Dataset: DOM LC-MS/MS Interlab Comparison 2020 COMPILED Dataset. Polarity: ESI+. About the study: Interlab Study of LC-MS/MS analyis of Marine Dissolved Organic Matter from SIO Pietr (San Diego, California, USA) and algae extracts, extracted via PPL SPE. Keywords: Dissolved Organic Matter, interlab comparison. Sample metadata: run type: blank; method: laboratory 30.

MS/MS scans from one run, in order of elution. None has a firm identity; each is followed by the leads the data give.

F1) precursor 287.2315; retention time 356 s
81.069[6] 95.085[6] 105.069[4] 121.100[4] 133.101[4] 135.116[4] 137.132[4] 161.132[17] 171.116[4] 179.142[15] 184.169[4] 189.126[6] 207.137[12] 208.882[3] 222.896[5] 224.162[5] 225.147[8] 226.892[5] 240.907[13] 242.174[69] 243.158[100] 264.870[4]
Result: Best ion formula, uncertain: C15H31N2O3+. This ion alone may not settle the call. Some main peaks are unassigned, so the spectrum may be mixed.

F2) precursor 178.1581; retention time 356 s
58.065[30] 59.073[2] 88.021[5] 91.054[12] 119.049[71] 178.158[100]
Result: Best ion formula, uncertain: C12H20N+.

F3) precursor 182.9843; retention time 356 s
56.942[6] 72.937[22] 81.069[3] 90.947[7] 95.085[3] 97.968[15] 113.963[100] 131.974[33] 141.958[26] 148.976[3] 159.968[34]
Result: Reads as inorganic or metal-containing ion. Estimated probability 0.80.

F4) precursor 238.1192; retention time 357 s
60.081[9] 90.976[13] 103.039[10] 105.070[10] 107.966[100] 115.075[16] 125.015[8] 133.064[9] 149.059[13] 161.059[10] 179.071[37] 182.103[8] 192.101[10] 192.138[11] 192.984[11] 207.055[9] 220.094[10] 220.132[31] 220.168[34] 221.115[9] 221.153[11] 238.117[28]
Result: Best ion formula, uncertain: C11H21KNO2+. This ion alone may not settle the call.

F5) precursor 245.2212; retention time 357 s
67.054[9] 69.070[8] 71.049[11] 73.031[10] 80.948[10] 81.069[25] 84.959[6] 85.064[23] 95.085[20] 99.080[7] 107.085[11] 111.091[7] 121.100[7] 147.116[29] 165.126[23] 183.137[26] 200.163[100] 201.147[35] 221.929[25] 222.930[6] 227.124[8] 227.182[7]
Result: Mass differences fit C2H7N to 200.163. Fragments with one fitting formula: 99.080 C6H11O+, 85.064 C5H9O+, 71.049 C4H7O+, 69.070 C5H9+.

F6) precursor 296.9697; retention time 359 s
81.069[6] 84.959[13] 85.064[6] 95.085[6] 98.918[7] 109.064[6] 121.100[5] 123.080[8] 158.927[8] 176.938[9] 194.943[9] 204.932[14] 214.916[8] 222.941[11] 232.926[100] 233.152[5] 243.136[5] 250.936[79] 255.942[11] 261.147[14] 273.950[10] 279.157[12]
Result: Fragments with one fitting formula: 95.085 C7H11+, 85.064 C5H9O+, 81.069 C6H9+.

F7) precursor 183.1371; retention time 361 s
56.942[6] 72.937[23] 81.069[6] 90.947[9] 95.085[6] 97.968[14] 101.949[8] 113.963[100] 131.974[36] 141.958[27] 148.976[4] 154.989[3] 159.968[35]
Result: Best ion formula, uncertain: C11H19O2+. This scan alone may not settle the call. Some main peaks are unassigned, so the spectrum may be mixed.

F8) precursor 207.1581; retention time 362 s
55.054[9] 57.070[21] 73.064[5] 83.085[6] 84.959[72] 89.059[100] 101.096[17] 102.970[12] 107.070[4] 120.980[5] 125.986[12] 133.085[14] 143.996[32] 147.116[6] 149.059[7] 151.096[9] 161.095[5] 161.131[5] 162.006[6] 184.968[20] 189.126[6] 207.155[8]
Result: [M+H]+ of C10H22O4, probably Triethylene glycol monobutyl ether, CCCCOCCOCCOCCO. This scan alone may not settle the call. Estimated probability 0.85.
Assigned peaks: 55.054 C4H7+; 57.070 C4H9+ from *CCCC; 73.064 C4H9O+ from *OCCCC; 83.085 C6H11+; 89.059 C4H9O2+ from *CCOCCO; 101.096 C6H13O+ from *CCOCCCC; 107.070 C4H11O3+ from *OCCOCCO; 133.085 C6H13O3+ from *CCOCCOCCO; 151.096 C6H15O4+ from *OCCOCCOCCO
Candidates for C10H22O4 [M+H]+, with the chance of each: Triethylene glycol monobutyl ether, CCCCOCCOCCOCCO, p=0.85; other, p=0.15

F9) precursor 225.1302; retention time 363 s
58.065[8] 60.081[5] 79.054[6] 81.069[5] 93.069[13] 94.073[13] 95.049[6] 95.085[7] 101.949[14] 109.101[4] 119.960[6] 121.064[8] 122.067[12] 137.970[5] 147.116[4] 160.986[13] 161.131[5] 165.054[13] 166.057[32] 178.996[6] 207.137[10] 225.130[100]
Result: Ion formula C12H18NO3+; adduct and structure open. The selected precursor is its M+1 isotope peak.

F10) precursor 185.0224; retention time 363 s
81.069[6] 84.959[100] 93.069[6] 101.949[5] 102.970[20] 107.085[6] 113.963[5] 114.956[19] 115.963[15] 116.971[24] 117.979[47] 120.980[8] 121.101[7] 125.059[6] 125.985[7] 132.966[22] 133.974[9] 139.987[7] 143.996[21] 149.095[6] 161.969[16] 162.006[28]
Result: Reads as inorganic or metal-containing ion. Estimated probability 0.80.

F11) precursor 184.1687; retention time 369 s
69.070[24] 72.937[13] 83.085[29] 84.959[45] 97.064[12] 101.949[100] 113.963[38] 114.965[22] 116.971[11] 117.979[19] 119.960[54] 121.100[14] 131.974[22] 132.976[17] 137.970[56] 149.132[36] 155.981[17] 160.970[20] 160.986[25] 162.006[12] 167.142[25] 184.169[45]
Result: Ion formula C11H22NO+; adduct and structure open. Some main peaks are unassigned, so the spectrum may be mixed.

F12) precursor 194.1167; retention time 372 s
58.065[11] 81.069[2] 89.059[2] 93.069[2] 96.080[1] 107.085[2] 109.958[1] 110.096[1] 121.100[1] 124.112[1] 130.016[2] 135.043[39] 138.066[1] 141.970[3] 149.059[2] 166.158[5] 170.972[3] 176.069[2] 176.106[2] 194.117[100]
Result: Ion C11H16NO2+, likely [M+H]+ of C11H15NO2; structure open. Estimated probability 0.87.
Assigned peaks: 58.065 C3H8N+; 81.069 C6H9+; 93.069 C7H9+; 107.085 C8H11+ loss of C3H5NO2; 135.043 C8H7O2+ loss of C3H9N; 149.059 C9H9O2+ loss of C2H7N; 176.106 C11H14NO+ loss of H2O; 194.117 C11H16NO2+ precursor

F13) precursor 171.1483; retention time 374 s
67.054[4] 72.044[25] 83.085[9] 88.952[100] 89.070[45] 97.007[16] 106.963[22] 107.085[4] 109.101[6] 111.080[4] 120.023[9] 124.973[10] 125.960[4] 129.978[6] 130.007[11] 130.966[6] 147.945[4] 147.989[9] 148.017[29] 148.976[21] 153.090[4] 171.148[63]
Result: Ion formula C9H19N2O+; adduct and structure open. Some main peaks are unassigned, so the spectrum may be mixed.

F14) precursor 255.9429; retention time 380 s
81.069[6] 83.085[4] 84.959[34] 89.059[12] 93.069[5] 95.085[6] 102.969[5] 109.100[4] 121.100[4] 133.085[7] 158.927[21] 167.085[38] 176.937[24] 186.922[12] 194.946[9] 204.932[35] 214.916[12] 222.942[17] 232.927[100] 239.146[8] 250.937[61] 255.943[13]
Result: Reads as inorganic or metal-containing ion. Estimated probability 0.80.

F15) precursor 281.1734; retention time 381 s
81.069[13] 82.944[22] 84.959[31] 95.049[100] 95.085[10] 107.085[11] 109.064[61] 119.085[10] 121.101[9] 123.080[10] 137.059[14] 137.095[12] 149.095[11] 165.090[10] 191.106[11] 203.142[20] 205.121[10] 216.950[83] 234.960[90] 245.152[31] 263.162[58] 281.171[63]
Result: Mass differences fit H2O to 263.162, 2 H2O to 245.152. Fragments with one fitting formula: 165.090 C10H13O2+, 149.095 C10H13O+, 137.095 C9H13O+, 137.059 C8H9O2+, 123.080 C8H11O+, 121.101 C9H13+, 119.085 C9H11+, 109.064 C7H9O+, 107.085 C8H11+, 95.085 C7H11+, 95.049 C6H7O+, 81.069 C6H9+.
